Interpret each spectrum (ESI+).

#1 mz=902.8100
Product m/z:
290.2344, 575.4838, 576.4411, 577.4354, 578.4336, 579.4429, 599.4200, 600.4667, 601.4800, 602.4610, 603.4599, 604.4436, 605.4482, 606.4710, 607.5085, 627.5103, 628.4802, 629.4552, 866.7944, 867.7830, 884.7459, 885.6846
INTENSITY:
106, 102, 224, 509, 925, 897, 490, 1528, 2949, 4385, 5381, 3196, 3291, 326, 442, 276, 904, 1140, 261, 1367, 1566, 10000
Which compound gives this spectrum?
Tentative composition C57H106NO6+. What was isolated is the M+2 isotope of that ion. Retention time: 27.8 min.

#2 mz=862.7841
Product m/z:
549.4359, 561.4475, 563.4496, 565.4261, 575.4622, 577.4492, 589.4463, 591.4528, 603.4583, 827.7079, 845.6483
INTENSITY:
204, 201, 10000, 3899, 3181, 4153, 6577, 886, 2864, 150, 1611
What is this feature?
The ion is C54H104NO6+. This scan alone may not settle the call. Much of the strong signal is not assigned to this ion. Retention time: 27.8 min.

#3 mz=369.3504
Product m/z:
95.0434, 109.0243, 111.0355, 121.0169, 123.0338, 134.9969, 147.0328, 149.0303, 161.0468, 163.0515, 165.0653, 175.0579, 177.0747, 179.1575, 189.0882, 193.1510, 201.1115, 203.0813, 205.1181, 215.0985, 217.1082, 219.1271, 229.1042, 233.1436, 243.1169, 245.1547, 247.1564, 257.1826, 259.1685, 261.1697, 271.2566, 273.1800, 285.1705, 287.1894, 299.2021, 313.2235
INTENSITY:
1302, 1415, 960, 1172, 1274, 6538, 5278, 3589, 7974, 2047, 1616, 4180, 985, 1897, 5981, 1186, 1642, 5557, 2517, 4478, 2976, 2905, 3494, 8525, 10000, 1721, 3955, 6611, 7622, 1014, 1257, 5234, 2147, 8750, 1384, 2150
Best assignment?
The ion is C27H45+. This scan alone may not settle the call. Much of the strong signal is not assigned to this ion. Retention time: 27.8 min.

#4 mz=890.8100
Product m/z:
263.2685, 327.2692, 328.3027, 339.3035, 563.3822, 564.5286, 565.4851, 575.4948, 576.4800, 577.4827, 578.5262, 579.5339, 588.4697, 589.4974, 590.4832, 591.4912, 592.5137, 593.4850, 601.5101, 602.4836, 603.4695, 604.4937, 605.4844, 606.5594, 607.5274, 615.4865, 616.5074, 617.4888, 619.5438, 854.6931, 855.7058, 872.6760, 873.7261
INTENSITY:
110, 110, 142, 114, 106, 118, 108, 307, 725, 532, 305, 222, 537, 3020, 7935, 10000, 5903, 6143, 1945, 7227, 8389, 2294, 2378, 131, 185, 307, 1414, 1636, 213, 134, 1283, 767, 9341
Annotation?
Tentative composition C56H106NO6+. What was isolated is the M+2 isotope of that ion. Retention time: 27.9 min.

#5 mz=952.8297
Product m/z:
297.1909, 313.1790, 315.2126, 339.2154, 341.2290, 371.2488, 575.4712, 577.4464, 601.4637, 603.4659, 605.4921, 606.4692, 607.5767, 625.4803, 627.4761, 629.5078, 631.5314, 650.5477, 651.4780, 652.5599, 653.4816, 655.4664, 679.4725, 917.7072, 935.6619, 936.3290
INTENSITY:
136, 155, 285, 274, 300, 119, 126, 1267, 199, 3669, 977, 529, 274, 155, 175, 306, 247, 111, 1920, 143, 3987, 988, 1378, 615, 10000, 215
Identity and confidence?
Tentative composition C61H110NO6+. Much of the strong signal is not assigned to this ion. Retention time: 27.9 min.

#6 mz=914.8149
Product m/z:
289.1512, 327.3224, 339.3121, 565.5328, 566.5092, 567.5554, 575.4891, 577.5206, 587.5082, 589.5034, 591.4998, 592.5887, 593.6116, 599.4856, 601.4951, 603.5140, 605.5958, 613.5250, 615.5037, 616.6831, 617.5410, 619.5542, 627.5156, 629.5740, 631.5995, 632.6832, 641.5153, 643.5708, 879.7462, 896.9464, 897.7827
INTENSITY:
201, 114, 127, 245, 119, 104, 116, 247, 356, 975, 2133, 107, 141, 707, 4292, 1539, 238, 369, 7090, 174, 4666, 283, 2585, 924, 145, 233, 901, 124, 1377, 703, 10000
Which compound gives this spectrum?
Tentative composition C58H108NO6+. Retention time: 27.9 min.

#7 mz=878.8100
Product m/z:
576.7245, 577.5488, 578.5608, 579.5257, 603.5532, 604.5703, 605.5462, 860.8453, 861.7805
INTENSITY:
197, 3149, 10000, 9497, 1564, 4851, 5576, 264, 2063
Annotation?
Tentative composition C55H106NO6+. What was isolated is the M+2 isotope of that ion. Retention time: 28.0 min.

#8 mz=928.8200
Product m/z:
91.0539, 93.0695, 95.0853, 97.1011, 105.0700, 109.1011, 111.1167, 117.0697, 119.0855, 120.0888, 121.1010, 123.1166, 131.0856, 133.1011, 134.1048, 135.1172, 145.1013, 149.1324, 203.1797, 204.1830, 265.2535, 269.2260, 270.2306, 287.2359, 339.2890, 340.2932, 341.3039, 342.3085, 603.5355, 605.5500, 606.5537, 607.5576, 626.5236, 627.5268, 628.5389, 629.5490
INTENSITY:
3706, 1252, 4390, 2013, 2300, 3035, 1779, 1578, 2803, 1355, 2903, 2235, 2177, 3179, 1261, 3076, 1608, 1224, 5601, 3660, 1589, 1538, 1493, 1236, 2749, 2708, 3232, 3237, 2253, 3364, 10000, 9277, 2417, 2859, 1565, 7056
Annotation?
Tentative composition C59H108NO6+. Likely class: Glycerolipids. What was isolated is the M+2 isotope of that ion. Retention time: 28.0 min.

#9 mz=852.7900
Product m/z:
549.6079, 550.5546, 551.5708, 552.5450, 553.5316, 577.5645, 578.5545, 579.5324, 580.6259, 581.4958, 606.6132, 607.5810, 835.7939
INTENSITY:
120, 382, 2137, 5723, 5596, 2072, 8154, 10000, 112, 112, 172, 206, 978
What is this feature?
Tentative composition C53H104NO6+. What was isolated is the M+2 isotope of that ion. Retention time: 28.1 min.

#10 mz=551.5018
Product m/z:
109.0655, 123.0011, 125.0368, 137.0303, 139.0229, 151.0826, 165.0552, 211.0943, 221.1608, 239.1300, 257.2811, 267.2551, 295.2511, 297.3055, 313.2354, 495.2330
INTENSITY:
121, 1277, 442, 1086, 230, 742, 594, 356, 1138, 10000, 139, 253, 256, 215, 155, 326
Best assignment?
The ion is C35H67O4+. This scan alone may not settle the call. Retention time: 28.1 min.

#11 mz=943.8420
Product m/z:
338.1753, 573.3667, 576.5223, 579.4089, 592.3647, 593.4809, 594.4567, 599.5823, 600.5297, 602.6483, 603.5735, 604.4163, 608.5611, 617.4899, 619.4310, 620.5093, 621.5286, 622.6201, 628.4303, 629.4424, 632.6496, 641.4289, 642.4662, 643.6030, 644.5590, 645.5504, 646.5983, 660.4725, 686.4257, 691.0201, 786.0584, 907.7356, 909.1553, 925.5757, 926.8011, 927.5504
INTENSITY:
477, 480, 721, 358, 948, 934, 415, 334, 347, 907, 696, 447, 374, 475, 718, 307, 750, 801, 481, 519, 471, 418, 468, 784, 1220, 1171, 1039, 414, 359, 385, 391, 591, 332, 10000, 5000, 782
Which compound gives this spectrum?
Tentative composition C59H111N2O6+. Another ion of the same compound would help confirm this. Retention time: 28.2 min.

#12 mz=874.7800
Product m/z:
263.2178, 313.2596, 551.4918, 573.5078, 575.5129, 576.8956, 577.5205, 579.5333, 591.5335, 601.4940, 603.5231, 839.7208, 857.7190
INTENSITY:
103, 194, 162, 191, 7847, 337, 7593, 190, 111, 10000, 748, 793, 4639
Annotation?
The ion is C55H104NO6+. Likely class: Glycerolipids. Retention time: 28.2 min.
Annotated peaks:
577.5205 = C37H69O4+

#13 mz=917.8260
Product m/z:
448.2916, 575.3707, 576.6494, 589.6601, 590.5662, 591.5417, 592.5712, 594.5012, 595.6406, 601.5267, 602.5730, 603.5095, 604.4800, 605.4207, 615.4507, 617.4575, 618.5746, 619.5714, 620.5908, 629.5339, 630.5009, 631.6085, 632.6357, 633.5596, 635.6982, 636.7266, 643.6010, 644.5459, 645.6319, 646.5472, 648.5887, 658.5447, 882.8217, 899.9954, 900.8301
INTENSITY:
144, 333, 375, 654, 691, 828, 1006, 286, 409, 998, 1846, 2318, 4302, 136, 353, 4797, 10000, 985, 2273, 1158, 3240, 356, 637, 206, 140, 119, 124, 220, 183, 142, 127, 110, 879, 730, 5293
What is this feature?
Tentative composition C57H109N2O6+. Another ion of the same compound would help confirm this. Retention time: 28.2 min.

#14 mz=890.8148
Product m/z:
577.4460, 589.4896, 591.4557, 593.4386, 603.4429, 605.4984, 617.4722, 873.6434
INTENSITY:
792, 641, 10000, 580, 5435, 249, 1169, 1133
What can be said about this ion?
Tentative composition C56H108NO6+. This scan alone may not settle the call. Much of the strong signal is not assigned to this ion. Retention time: 28.3 min.

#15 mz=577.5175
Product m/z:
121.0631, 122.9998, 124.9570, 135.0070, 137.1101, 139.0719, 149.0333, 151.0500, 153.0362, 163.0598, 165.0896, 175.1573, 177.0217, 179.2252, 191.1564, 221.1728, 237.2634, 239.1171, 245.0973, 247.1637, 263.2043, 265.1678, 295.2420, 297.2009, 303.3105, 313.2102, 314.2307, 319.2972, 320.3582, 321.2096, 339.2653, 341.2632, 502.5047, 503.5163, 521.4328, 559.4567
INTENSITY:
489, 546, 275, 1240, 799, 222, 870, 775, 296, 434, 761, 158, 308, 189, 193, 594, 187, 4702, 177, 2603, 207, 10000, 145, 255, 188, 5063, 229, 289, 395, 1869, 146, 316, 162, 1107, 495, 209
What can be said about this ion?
The ion is C37H69O4+. This scan alone may not settle the call. Much of the strong signal is not assigned to this ion. Retention time: 28.3 min.

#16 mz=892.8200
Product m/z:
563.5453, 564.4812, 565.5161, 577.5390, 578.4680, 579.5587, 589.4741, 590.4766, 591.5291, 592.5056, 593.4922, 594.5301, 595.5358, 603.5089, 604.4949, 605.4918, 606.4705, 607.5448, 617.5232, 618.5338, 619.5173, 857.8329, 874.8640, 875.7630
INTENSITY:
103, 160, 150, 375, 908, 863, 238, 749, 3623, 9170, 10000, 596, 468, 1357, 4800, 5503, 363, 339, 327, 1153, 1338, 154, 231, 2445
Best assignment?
Tentative composition C56H108NO6+. What was isolated is the M+2 isotope of that ion. Retention time: 28.3 min.

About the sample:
Source: Homo sapiens
Mass spectrometer: LTQ Velos ETD
Study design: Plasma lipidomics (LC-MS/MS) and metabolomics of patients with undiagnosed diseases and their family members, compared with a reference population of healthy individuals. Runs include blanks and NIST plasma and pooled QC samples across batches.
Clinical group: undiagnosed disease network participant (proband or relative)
Material: blood plasma
Method: LC-MS/MS lipidomics, positive mode
Data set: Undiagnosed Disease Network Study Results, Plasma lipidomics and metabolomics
